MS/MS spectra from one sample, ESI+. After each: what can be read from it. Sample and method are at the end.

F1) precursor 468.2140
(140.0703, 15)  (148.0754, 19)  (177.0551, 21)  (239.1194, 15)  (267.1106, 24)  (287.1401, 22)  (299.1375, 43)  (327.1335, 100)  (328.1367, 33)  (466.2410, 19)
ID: No confident formula. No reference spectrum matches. tR 3.5 min.

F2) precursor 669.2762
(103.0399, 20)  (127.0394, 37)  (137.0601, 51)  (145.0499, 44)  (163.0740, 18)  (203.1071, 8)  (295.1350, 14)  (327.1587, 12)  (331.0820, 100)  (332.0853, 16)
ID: Tentative composition C32H45O15+. Class: Lignan glycosides. Confidence 0.80. tR 3.5 min.
Annotated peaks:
  103.0399 C4H7O3+
  127.0394 C6H7O3+
  137.0601 C8H9O2+
  145.0499 C6H9O4+
  203.1071 C13H15O2+
  331.0820 C17H15O7+

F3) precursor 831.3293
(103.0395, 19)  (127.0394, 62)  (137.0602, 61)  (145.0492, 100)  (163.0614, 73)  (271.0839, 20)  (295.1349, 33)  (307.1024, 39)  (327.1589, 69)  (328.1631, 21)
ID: C38H55O20+; most likely C38H54O20 as [M+H]+. No structure assigned. Confidence 0.77. tR 3.5 min.
Annotated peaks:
  103.0395 C4H7O3+
  127.0394 C6H7O3+
  137.0602 C8H9O2+
  145.0492 C6H9O4+
  163.0614 C6H11O5+
  307.1024 C12H19O9+
Structure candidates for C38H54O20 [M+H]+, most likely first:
  6'-HMG SDG, COc1cc(CC(COC2OC(CO)C(O)C(O)C2O)C(COC2OC(COC(=O)CC(C)(O)CC(=O)O)C(O)C(O)C2O)Cc2ccc(O)c(OC)c2)ccc1O 23%
  none of these 77%

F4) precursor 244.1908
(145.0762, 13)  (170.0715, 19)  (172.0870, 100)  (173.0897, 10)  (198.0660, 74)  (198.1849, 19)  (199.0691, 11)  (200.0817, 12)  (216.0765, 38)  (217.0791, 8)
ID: C13H26NO3+; most likely C13H25NO3 as [M+H]+. No structure assigned. Some main peaks are unassigned, so the spectrum may be mixed. tR 3.6 min.

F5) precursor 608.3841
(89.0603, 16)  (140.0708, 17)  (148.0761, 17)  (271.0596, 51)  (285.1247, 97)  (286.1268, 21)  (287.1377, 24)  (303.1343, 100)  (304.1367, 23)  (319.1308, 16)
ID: Ion formula C26H58NO14+; adduct and structure open. A better scan would help confirm this. tR 3.5 min.

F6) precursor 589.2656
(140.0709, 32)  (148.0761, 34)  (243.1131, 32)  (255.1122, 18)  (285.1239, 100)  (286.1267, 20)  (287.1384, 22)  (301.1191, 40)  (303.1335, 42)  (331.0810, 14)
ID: C32H37N4O7+; most likely C32H36N4O7 as [M+H]+. No structure assigned. Confidence 0.85. tR 3.6 min.
Annotated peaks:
  140.0709 C7H10NO2+
  148.0761 C9H10NO+
  243.1131 C14H15N2O2+
  285.1239 C16H17N2O3+
  301.1191 C16H17N2O4+
  331.0810 C15H13N3O6+•

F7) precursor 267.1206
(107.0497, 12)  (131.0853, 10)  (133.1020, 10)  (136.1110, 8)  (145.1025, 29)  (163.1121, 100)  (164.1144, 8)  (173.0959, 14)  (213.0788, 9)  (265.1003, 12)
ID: C12H20NaO5+; most likely C12H20O5 as [M+Na]+. No structure assigned. This ion alone may not settle the call. Confidence 0.85. tR 3.7 min.
Annotated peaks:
  107.0497 C7H7O+
  131.0853 C10H11+
  133.1020 C10H13+
  145.1025 C11H13+
  163.1121 C11H15O+
  173.0959 C12H13O+

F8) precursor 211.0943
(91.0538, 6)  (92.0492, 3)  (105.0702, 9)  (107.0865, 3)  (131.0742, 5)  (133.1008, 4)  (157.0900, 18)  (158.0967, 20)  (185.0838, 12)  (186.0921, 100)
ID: Tentative composition C9H16NaO4+. This ion alone may not settle the call. Some main peaks are unassigned, so the spectrum may be mixed. tR 3.6 min.

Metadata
Species named by the depositors: Rhinoceros
Acquired on: maXis
Preparation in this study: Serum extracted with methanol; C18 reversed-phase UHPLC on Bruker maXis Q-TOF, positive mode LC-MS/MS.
Title: SD Zoo - Rhino serum - 2020
